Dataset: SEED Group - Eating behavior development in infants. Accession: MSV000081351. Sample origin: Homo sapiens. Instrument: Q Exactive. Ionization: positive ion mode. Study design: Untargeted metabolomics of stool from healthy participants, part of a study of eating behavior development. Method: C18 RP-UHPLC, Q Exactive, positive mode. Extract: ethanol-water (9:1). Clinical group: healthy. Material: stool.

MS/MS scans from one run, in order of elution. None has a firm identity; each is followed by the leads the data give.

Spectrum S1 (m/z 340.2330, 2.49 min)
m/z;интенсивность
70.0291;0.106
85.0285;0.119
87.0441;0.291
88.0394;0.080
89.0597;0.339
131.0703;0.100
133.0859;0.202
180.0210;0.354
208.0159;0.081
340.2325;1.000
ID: Tentative composition C15H34NO7+. Another ion of the same compound would help confirm this. Confidence 0.85.
Annotated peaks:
m/z 340.2325 precursor
m/z 131.0703 C6H11O3+
m/z 89.0597 C4H9O2+
m/z 88.0394 C3H6NO2+
m/z 87.0441 C4H7O2+
m/z 85.0285 C4H5O2+
m/z 70.0291 C3H4NO+

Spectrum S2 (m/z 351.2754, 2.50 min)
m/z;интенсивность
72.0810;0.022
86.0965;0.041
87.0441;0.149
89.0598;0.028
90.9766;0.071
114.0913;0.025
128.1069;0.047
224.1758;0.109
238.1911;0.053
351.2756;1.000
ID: Small ions: 128.1069 C7H14NO+, 114.0913 C6H12NO+, 89.0598 C4H9O2+, 87.0441 C4H7O2+, 86.0965 C5H12N+, 72.0810 C4H10N+.

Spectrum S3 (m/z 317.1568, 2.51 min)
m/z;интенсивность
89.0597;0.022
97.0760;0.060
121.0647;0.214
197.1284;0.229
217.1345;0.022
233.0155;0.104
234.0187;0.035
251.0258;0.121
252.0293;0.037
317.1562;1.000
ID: Tentative composition C13H26NaO7+. Another ion of the same compound would help confirm this.
